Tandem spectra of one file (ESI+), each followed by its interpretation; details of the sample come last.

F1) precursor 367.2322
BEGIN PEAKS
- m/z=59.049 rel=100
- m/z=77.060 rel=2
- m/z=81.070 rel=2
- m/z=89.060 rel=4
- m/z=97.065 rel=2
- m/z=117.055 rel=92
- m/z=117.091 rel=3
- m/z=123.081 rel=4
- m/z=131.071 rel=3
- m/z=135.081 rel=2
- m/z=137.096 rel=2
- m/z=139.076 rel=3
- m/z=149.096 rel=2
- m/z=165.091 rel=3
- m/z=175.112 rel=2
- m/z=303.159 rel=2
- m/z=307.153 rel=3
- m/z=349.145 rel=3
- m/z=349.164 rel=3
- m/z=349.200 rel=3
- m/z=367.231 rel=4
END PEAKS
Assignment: Best ion formula, uncertain: C17H35O8+. RT = 15.4 min.
Assigned peaks: 367.231: precursor; 117.055: C5H9O3+; 59.049: C3H7O+

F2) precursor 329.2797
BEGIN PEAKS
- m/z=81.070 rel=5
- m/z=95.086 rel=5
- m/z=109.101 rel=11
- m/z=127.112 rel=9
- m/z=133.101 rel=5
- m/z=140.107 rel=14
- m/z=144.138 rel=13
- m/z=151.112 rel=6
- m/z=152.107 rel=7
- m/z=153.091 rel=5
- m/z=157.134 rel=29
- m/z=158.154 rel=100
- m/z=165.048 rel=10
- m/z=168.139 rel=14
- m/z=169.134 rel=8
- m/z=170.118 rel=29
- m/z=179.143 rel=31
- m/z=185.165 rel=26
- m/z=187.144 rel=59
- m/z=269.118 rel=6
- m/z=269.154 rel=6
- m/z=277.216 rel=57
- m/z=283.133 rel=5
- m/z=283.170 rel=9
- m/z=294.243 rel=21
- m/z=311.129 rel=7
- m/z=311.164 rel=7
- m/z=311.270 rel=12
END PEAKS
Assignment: Best ion formula, uncertain: C18H37N2O3+. This ion alone may not settle the call. RT = 15.4 min.
Assigned peaks: 311.270: C18H35N2O2+; 294.243: C18H32NO2+; 187.144: C9H19N2O2+; 185.165: C10H21N2O+; 179.143: C12H19O+; 170.118: C9H16NO2+; 169.134: C9H17N2O+; 168.139: C10H18NO+; 158.154: C9H20NO+; 157.134: C8H17N2O+; 153.091: C9H13O2+; 152.107: C9H14NO+; 151.112: C10H15O+; 144.138: C8H18NO+; 140.107: C8H14NO+; 133.101: C10H13+; 127.112: C8H15O+; 109.101: C8H13+; 95.086: C7H11+; 81.070: C6H9+

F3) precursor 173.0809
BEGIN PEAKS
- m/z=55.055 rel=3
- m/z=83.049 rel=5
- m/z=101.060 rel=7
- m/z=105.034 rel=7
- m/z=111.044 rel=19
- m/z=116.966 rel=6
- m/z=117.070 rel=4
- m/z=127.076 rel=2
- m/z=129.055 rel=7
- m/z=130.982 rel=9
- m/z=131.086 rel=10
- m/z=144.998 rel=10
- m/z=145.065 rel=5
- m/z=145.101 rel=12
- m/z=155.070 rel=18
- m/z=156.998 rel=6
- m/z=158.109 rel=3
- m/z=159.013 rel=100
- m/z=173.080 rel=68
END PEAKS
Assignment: Ion formula C8H13O4+; adduct and structure open. May be an in-source fragment. RT = 15.5 min

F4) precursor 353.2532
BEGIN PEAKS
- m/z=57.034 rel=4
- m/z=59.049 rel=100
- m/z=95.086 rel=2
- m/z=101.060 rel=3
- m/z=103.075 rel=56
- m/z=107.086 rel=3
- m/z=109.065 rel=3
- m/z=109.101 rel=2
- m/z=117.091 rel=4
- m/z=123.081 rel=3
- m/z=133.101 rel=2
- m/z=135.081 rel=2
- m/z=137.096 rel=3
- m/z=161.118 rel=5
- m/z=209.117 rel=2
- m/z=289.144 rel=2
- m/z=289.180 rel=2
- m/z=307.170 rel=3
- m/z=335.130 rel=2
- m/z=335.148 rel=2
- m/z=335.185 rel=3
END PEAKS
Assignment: [M+H]+ of C17H36O7; a weak lead is CC(O)COC(C)COC(C)COC(C)COC(C)COC(C)O or something close to it. RT = 15.4 min.
Assigned peaks: 161.118: C8H17O3+; 103.075: C5H11O2+; 59.049: C3H7O+
Structure candidates for C17H36O7 [M+H]+, most likely first: CC(O)COC(C)COC(C)COC(C)COC(C)COC(C)O (0.08); CC(O)COC(C)COC(C)COC(C)COC(C)COCCO (in silico) (0.08); CC(CO)OCC(C)OCC(C)OCC(C)OCC(C)OCCO (in silico) (0.05); not listed (0.79)

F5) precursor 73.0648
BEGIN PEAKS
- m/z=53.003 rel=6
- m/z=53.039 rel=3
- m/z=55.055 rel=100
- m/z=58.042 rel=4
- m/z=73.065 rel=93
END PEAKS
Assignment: C4H9O+; most likely C4H8O as [M+H]+. No structure assigned. RT = 15.4 min.
Assigned peaks: 73.065: precursor; 55.055: C4H7+
Structure candidates for C4H8O [M+H]+, most likely first: Butanone, CCC(C)=O (0.47); 2-methylpropanal, CC(C)C=O (0.11); not listed (0.42)

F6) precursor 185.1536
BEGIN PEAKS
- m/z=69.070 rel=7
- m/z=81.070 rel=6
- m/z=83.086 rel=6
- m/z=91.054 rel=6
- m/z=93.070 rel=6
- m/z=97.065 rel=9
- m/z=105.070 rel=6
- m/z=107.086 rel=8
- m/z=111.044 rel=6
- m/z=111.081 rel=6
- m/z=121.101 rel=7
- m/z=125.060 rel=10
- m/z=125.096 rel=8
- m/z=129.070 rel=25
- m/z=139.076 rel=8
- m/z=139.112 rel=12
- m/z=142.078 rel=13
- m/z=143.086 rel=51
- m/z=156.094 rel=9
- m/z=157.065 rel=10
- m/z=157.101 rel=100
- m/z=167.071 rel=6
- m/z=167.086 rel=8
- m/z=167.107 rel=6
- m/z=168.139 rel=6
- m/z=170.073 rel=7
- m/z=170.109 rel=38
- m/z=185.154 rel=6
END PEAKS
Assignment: C11H21O2+; most likely C11H20O2 as [M+H]+. No structure assigned. RT = 15.4 min

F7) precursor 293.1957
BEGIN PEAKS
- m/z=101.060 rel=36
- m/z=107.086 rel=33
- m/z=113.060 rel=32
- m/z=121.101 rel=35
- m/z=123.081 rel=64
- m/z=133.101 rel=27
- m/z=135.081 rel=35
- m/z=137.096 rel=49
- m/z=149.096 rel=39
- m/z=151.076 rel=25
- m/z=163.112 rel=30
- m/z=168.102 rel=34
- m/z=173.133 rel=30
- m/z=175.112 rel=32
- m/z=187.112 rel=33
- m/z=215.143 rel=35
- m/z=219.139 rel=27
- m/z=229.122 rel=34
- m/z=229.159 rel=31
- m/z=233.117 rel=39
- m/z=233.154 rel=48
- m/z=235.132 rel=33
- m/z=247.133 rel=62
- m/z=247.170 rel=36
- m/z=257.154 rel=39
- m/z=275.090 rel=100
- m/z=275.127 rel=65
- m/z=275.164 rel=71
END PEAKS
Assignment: Best ion formula, uncertain: C14H29O6+. The call may need more than this one scan. RT = 15.4 min

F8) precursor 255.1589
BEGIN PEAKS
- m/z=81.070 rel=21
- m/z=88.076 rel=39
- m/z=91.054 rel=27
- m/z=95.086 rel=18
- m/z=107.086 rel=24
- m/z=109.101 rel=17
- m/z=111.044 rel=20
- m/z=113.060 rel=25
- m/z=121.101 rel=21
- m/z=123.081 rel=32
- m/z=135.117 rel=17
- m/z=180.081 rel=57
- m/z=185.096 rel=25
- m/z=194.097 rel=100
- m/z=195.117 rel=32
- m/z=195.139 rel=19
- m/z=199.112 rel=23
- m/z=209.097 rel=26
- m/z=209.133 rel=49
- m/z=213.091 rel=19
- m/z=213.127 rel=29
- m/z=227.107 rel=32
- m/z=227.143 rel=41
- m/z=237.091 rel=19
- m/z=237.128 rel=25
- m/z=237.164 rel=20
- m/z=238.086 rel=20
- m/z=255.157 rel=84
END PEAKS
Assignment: Best ion formula, uncertain: C14H23O4+. RT = 15.4 min

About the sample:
Acquired on: Q Exactive HF
Preparation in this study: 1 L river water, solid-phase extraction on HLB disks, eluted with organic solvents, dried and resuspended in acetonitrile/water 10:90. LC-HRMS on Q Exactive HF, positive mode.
Sample: method: LC-HRMS Q Exactive HF, positive mode; material: river surface water; extract: solid-phase extraction (HLB disk), acetonitrile/water 10:90; setting: river, Luxembourg monitoring
Dataset: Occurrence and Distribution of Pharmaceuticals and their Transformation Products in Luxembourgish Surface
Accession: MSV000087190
